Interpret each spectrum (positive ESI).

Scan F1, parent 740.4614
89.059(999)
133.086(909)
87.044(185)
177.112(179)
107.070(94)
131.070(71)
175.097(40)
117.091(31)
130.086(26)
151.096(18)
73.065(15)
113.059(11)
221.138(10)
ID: [M+NH4]+ of C32H66O17, probably HO-PEG16-OH, OCCOCCOCCOCCOCCOCCOCCOCCOCCOCCOCCOCCOCCOCCOCCOCCO. Likely class: Organooxygen compounds. Elutes at 7.6 min.
Possible structures for C32H66O17 [M+NH4]+ (probability): 84% HO-PEG16-OH, OCCOCCOCCOCCOCCOCCOCCOCCOCCOCCOCCOCCOCCOCCOCCOCCO; 16% not listed
Peak assignments: m/z 177.112 C8H17O4+ (piece *CCOCCOCCOCCO); m/z 133.086 C6H13O3+ (piece *CCOCCOCCO); m/z 131.070 C6H11O3+; m/z 107.070 C4H11O3+ (piece *OCCOCCO); m/z 89.059 C4H9O2+ (piece *CCOCCO); m/z 87.044 C4H7O2+

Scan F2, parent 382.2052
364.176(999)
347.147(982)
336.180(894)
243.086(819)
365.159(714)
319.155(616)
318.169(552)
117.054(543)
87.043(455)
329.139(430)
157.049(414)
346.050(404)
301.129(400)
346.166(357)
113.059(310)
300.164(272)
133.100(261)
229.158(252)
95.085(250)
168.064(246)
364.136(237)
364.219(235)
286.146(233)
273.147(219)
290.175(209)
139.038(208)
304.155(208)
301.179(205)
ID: Small ions: 168.064 C8H10NO3+, 133.100 C10H13+, 117.054 C5H9O3+, 113.059 C6H9O2+, 95.085 C7H11+, 87.043 C4H7O2+. No confident formula. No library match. Elutes at 8.2 min.

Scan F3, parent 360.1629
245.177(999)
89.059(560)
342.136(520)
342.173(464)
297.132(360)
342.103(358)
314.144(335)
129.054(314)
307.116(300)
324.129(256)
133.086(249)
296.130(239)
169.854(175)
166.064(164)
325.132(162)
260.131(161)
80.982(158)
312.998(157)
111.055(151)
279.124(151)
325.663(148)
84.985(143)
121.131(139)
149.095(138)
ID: Tentative composition C16H26NO8+. This scan alone may not settle the call. Elutes at 7.2 min.

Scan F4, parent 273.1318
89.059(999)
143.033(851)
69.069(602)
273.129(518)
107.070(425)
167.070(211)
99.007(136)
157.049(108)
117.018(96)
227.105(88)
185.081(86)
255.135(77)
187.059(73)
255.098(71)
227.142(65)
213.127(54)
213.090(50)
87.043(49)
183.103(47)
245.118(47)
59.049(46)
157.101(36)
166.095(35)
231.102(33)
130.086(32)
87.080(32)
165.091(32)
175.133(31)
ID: Tentative composition C13H21O6+. Elutes at 5.9 min.
Peak assignments: m/z 273.129 C13H21O6+ (precursor); m/z 187.059 C8H11O5+; m/z 185.081 C9H13O4+; m/z 167.070 C9H11O3+; m/z 157.049 C7H9O4+; m/z 143.033 C6H7O4+; m/z 117.018 C4H5O4+; m/z 107.070 C4H11O3+; m/z 99.007 C4H3O3+; m/z 89.059 C4H9O2+; m/z 87.043 C4H7O2+; m/z 69.069 C5H9+; m/z 59.049 C3H7O+

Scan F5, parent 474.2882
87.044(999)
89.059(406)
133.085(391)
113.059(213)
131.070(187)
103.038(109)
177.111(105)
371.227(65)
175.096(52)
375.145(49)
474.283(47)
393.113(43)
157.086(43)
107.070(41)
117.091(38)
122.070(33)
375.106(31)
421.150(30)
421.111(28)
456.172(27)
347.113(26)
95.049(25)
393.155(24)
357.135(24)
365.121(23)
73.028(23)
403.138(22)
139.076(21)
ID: C20H44NO11+; most likely C20H40O11 as [M+NH4]+. No structure assigned. Elutes at 5.0 min.
Peak assignments: m/z 371.227 C16H35O9+; m/z 177.111 C8H17O4+; m/z 175.096 C8H15O4+; m/z 157.086 C8H13O3+; m/z 133.085 C6H13O3+; m/z 131.070 C6H11O3+; m/z 113.059 C6H9O2+; m/z 107.070 C4H11O3+; m/z 103.038 C4H7O3+; m/z 89.059 C4H9O2+; m/z 87.044 C4H7O2+

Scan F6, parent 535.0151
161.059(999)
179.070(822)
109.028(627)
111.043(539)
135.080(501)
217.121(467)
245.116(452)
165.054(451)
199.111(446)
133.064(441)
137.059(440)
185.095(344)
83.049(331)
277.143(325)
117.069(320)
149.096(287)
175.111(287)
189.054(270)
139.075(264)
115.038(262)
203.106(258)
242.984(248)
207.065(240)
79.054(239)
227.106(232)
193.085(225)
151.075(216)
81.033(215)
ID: Small ions: 151.075 C9H11O2+, 149.096 C10H13O+, 139.075 C8H11O2+, 137.059 C8H9O2+, 135.080 C9H11O+, 117.069 C9H9+, 115.038 C5H7O3+, 111.043 C6H7O2+, 109.028 C6H5O2+, 83.049 C5H7O+, 81.033 C5H5O+, 79.054 C6H7+. No confident formula. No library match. Elutes at 4.6 min.

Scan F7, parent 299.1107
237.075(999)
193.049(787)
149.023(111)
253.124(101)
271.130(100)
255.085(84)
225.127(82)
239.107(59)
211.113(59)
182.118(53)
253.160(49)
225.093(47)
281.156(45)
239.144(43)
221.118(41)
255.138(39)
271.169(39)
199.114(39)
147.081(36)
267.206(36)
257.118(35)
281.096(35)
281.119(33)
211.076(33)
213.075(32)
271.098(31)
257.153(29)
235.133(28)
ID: [M+H]+ of C14H18O7; a weak lead is O=C(OCCO)c1ccc(C(=O)OCCOCCO)cc1 or something close to it. Elutes at 6.7 min.
Possible structures for C14H18O7 [M+H]+ (probability): 37% O=C(OCCO)c1ccc(C(=O)OCCOCCO)cc1; 63% not listed
Peak assignments: m/z 255.085 C12H15O6+; m/z 237.075 C12H13O5+; m/z 193.049 C10H9O4+; m/z 149.023 C8H5O3+

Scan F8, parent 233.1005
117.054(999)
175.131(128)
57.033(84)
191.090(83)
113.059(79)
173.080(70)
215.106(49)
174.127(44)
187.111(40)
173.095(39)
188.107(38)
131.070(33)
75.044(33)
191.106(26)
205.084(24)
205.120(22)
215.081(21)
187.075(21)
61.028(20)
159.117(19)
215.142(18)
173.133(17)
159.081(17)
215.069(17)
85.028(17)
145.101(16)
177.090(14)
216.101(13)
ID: Ion formula C10H17O6+; adduct and structure open. This scan alone may not settle the call. Elutes at 5.7 min.
Peak assignments: m/z 191.090 C8H15O5+; m/z 173.080 C8H13O4+; m/z 117.054 C5H9O3+; m/z 113.059 C6H9O2+; m/z 57.033 C3H5O+

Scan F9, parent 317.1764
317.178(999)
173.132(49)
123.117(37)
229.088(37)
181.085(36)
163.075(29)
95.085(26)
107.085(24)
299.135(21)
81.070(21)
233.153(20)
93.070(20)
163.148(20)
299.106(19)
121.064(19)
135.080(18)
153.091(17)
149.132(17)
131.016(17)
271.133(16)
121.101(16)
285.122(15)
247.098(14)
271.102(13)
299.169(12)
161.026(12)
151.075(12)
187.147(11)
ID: Candidate ion formulas, none certain: C16H29O4S+ (score 0.52, explains 87%). The first would be C16H28O4S as [M+H]+. Under C16H29O4S+: fragment formulas: 247.098 C11H19O4S+, 233.153 C15H21O2+, 229.088 C11H17O3S+, 187.147 C14H19+, 181.085 C10H13O3+, 173.132 C13H17+, 163.148 C12H19+, 163.075 C10H11O2+, 161.026 C6H9O3S+, 153.091 C9H13O2+, 151.075 C9H11O2+, 149.132 C11H17+, 135.080 C9H11O+, 131.016 C5H7O2S+, 123.117 C9H15+, 121.101 C9H13+, 121.064 C8H9O+, 107.085 C8H11+, 95.085 C7H11+, 93.070 C7H9+, 81.070 C6H9+. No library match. Elutes at 4.4 min.

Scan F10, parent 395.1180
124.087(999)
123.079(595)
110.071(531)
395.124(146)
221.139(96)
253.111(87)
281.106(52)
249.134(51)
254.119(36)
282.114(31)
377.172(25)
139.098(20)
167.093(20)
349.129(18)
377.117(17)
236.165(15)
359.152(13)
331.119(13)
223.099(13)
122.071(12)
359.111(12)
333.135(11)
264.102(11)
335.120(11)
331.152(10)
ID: Small ions: 124.087 C6H10N3+, 110.071 C5H8N3+. Commonly read as 110.071 (histidine immonium), though other structures fit. Candidate ion formulas, none certain: C16H19N4O8+ (score 0.19, explains 67%). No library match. Elutes at 5.7 min.

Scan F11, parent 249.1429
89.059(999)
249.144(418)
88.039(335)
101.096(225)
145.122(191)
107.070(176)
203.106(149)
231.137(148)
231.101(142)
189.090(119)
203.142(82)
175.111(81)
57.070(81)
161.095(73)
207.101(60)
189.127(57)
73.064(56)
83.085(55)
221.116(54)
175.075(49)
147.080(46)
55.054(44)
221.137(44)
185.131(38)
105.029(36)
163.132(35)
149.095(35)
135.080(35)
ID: C10H21N2O5+; most likely C10H20N2O5 as [M+H]+. No structure assigned. Elutes at 7.5 min.
Peak assignments: m/z 249.144 C10H21N2O5+ (precursor); m/z 145.122 C8H17O2+; m/z 107.070 C4H11O3+; m/z 101.096 C6H13O+; m/z 89.059 C4H9O2+; m/z 88.039 C3H6NO2+; m/z 83.085 C6H11+; m/z 73.064 C4H9O+; m/z 57.070 C4H9+; m/z 55.054 C4H7+

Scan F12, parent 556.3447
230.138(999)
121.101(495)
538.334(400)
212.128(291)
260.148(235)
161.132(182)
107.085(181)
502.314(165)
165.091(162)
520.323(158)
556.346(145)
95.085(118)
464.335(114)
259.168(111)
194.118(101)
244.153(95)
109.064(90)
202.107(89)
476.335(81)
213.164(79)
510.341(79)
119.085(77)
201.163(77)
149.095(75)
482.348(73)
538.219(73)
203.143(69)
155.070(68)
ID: C29H50NO9+; most likely C29H49NO9 as [M+H]+. No structure assigned. Elutes at 5.5 min.
Peak assignments: m/z 556.346 C29H50NO9+ (precursor); m/z 510.341 C28H48NO7+; m/z 502.314 C29H44NO6+; m/z 476.335 C28H46NO5+; m/z 464.335 C27H46NO5+; m/z 260.148 C12H22NO5+; m/z 259.168 C17H23O2+; m/z 244.153 C12H22NO4+; m/z 230.138 C11H20NO4+; m/z 213.164 C16H21+; m/z 212.128 C11H18NO3+; m/z 203.143 C14H19O+; m/z 202.107 C9H16NO4+; m/z 201.163 C15H21+; m/z 194.118 C11H16NO2+; m/z 165.091 C10H13O2+; m/z 161.132 C12H17+; m/z 155.070 C8H11O3+; m/z 149.095 C10H13O+; m/z 121.101 C9H13+; m/z 119.085 C9H11+; m/z 109.064 C7H9O+; m/z 107.085 C8H11+; m/z 95.085 C7H11+

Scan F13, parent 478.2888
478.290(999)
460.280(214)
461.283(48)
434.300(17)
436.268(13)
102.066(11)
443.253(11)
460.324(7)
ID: C25H40N3O6+; most likely C25H39N3O6 as [M+H]+. No structure assigned. Elutes at 7.6 min.
Peak assignments: m/z 478.290 C25H40N3O6+ (precursor); m/z 460.280 C25H38N3O5+; m/z 443.253 C25H35N2O5+; m/z 436.268 C24H38NO6+; m/z 434.300 C24H40N3O4+; m/z 102.066 C3H8N3O+

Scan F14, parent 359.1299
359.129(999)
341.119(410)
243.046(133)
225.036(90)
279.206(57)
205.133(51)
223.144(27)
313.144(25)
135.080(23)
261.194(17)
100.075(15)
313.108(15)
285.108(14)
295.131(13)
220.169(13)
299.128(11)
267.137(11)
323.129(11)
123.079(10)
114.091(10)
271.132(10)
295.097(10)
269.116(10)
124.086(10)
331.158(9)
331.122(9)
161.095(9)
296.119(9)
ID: Small ions: 135.080 C9H11O+. Candidate ion formulas, none certain: C20H23O4S+ (score 0.10, explains 49%). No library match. Elutes at 5.0 min.

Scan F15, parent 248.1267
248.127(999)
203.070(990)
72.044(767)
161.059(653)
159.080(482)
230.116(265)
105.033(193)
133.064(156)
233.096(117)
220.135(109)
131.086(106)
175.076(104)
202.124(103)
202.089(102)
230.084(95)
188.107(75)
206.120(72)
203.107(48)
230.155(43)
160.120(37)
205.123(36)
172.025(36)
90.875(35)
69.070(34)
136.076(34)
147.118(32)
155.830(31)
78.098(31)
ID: C14H18NO3+; most likely C14H17NO3 as [M+H]+. No structure assigned. Elutes at 7.9 min.
Peak assignments: m/z 248.127 C14H18NO3+ (precursor); m/z 230.116 C14H16NO2+; m/z 203.107 C13H15O2+; m/z 203.070 C12H11O3+; m/z 188.107 C12H14NO+; m/z 161.059 C10H9O2+; m/z 159.080 C11H11O+; m/z 133.064 C9H9O+; m/z 131.086 C10H11+; m/z 105.033 C7H5O+; m/z 72.044 C3H6NO+

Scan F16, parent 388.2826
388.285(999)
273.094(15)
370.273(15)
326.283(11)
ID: Tentative composition C24H38NO3+. Elutes at 6.4 min.
Peak assignments: m/z 388.285 C24H38NO3+ (precursor); m/z 370.273 C24H36NO2+; m/z 326.283 C23H36N+

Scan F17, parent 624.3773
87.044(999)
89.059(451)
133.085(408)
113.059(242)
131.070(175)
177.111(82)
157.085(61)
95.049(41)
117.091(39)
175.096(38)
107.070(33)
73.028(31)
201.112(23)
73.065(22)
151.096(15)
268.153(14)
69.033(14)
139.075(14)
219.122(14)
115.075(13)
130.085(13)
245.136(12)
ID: Small ions: 157.085 C8H13O3+, 133.085 C6H13O3+, 131.070 C6H11O3+, 113.059 C6H9O2+, 89.059 C4H9O2+, 87.044 C4H7O2+. Commonly read as 133.085 (polyethylene glycol unit), 89.059 (polyethylene glycol unit), though other structures fit. No confident formula. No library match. Elutes at 6.3 min.

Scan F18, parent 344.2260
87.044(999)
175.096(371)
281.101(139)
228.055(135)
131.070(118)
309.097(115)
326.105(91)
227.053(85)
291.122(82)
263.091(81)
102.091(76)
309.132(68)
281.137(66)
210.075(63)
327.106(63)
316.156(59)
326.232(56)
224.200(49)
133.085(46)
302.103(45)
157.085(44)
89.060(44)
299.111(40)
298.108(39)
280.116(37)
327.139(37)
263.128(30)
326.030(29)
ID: Small ions: 131.070 C6H11O3+, 102.091 C5H12NO+, 87.044 C4H7O2+. No confident formula. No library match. Elutes at 5.3 min.

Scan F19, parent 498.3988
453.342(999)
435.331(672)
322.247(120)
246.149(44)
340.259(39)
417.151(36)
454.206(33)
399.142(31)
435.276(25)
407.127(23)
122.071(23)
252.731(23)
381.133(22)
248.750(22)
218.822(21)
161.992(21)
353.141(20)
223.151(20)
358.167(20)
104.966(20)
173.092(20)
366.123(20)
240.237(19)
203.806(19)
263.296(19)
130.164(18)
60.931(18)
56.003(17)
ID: Precursor loses C2H7N to 453.342. No confident formula. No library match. Elutes at 5.9 min.

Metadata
Source given for the study: environmental samples
MS platform: LTQ Orbitrap Elite
Preparation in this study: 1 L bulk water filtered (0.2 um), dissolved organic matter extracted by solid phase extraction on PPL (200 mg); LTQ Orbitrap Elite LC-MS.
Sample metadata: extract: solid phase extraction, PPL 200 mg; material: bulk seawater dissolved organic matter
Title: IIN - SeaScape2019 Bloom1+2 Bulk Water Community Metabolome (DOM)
